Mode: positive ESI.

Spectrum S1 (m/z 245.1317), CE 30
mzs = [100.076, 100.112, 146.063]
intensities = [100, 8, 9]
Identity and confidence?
Ion formula probably C11H21N2O2S+. Confidence 0.56. Retention 75 s.
Peak assignments: 146.063: C6H12NOS+ (loss of C5H9NO); 100.112: C6H14N+ (loss of C5H7NO2S); 100.076: C5H10NO+ (loss of C6H11NOS)

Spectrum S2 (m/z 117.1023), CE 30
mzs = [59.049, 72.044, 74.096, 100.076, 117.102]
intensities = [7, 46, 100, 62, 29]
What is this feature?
[M+H]+ of C5H12N2O, probably 1,1-diethylurea, CCN(CC)C(N)=O. Class: Organic carbonic acids and derivatives. Confidence 0.75. Retention 77 s.
Peak assignments: 117.102: C5H13N2O+ precursor; 100.076: C5H10NO+ (loss of NH3); 74.096: C4H12N+ (loss of HNCO); 72.044: C3H6NO+ (loss of C2H7N); 59.049: C3H7O+ (loss of C2H6N2)
Candidates for C5H12N2O [M+H]+, with the chance of each: 1,1-diethylurea, CCN(CC)C(N)=O: 75%; something else: 25%

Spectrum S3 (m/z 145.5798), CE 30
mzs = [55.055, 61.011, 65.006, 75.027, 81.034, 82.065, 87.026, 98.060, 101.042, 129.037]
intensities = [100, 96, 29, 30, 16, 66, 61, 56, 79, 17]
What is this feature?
Unknown. Retention 75 s.

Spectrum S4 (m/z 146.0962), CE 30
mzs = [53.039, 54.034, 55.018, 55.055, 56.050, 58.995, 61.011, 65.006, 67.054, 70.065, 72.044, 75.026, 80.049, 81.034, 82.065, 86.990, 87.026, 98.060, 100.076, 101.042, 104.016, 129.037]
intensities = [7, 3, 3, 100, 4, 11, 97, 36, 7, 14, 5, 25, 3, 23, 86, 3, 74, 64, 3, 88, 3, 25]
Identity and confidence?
Ion formula probably C10H12N+. Some main peaks are unassigned, so the spectrum may be mixed. The spectrum may be mixed. Retention 73 s.

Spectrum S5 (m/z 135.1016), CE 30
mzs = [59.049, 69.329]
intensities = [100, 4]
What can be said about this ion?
Likely formula C6H14O3 ([M+H]+, ion C6H15O3+). A better scan would help confirm this. Confidence 0.73. Retention 76 s.
Peak assignments: 59.049: C3H7O+ (loss of C3H8O2)
Candidates for C6H14O3 [M+H]+, with the chance of each: 1,2,6-Hexanetriol, OCCCCC(O)CO: 29%; Diglyme, COCCOCCOC: 7%; poly(propylene glycol) macromolecule, CC(O)COC(C)CO: 3%; something else: 61%

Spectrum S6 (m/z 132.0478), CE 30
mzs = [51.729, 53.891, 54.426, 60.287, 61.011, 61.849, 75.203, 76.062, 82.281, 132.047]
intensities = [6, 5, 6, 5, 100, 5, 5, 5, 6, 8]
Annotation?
The ion is C5H10NOS+. Confidence 1.00. Retention 77 s.
Peak assignments: 132.047: C5H10NOS+ precursor; 61.011: C2H5S+ (loss of C3H5NO)

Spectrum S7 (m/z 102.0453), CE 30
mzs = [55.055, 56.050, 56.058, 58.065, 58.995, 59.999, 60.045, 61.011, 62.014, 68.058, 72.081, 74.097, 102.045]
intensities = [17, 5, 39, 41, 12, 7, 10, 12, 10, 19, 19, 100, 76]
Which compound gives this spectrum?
Unassigned. The spectrum may be mixed. Retention 74 s.

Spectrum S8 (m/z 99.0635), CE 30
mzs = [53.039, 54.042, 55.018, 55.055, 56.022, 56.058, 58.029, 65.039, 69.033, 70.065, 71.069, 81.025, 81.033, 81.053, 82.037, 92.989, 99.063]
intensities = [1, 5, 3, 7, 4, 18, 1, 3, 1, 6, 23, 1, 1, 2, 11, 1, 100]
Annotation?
The ion is C5H8NO+. The selected precursor is its M+1 isotope peak. Retention 74 s.

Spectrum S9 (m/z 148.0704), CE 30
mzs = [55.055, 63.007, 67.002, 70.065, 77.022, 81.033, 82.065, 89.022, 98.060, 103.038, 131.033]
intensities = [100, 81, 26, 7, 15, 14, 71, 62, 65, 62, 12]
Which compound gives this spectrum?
Ion formula probably C6H12NOS+. The selected precursor is its M+2 isotope peak. The spectrum may be mixed. Retention 74 s.

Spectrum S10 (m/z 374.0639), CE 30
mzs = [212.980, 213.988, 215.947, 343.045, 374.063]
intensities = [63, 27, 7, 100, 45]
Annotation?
Tentatively COn1cc(CC2(O)C(=O)OC3C(O)COC32O)c2ccccc21 or a related isomer (C16H17NO7, [M+K]+). Another ion of the same compound would help confirm this. Confidence 0.63. Retention 81 s.
Peak assignments: 374.063: C16H17KNO7+ precursor; 343.045: C15H14KNO6+•; 212.980: C6H6KO6+ (loss of C10H11NO)

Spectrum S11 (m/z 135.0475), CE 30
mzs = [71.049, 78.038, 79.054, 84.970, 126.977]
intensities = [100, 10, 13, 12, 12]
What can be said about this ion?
Likely formula C5H10O2S ([M+H]+, ion C5H11O2S+). Confidence 0.75. Retention 80 s.
Peak assignments: 71.049: C4H7O+ (loss of CH4OS)

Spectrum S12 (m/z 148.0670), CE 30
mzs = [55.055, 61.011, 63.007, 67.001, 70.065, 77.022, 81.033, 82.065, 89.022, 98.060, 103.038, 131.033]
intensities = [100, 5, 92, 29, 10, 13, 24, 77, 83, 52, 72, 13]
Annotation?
Fragments with one fitting formula: 70.065 C4H8N+. The spectrum may be mixed. Retention 73 s.

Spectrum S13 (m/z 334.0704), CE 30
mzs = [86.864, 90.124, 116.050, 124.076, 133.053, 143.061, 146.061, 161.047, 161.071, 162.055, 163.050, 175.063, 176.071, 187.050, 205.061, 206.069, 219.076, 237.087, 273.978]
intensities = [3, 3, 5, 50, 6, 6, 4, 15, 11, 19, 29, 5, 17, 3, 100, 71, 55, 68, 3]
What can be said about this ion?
Ranked ion formulas (unconfirmed): C11H16N3O7S+ 0.70. The first would be C11H15N3O7S as [M+H]+. Under C11H16N3O7S+: assigned ions: 237.087 C11H13N2O4+, 205.061 C10H9N2O3+, 176.071 C10H10NO2+, 163.050 C8H7N2O2+, 162.055 C9H8NO2+, 161.071 C9H9N2O+, 143.061 C9H7N2+, 124.076 C7H10NO+, 116.050 C8H6N+. Retention 75 s.

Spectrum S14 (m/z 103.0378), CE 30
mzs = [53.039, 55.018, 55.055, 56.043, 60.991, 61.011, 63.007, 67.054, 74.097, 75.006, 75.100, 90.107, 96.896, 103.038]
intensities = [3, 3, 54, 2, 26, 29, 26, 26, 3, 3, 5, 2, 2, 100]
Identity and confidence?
Losses from the precursor: C3H6 to 60.991. Fragments with one fitting formula: 55.055 C4H7+, 55.018 C3H3O+, 53.039 C4H5+. Retention 75 s.

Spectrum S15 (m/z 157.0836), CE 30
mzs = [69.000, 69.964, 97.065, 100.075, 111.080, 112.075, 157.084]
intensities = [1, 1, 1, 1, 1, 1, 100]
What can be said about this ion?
The ion is C6H14NaO3+. Another ion of the same compound would help confirm this. Retention 76 s.

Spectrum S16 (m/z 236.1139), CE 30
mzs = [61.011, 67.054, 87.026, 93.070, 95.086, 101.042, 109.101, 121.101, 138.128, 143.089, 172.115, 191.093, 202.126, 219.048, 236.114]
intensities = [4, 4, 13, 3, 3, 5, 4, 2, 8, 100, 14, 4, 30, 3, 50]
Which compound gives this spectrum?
Likely formula C10H21NOS2 ([M+H]+, ion C10H22NOS2+). Confidence 0.74. Retention 78 s.
Peak assignments: 236.114: C10H22NOS2+ precursor; 202.126: C10H20NOS+ (loss of H2S); 172.115: C9H18NS+ (loss of CH4OS); 143.089: C8H15S+ (loss of C2H7NOS); 138.128: C9H16N+ (loss of CH6OS2); 109.101: C8H13+ (loss of C2H9NOS2); 101.042: C5H9S+ (loss of C5H13NOS); 87.026: C4H7S+ (loss of C6H15NOS)
Candidates for C10H21NOS2 [M+H]+, with the chance of each: 9-[(methylthio)nonyl]thiohydroximic acid, CSCCCCCCCCC(S)=NO: 7%; C[S+]([O-])CCCCCCCCNC=S (in silico): 4%; something else: 89%

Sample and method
Sample origin: Arabidopsis thaliana
Instrument: Thermo Q Exactive HF hybrid Orbitrap
Method: HILIC amide, positive mode
Material: plant tissue
Dataset: Arabidopsis Nit1 knockout metabolomics
Repository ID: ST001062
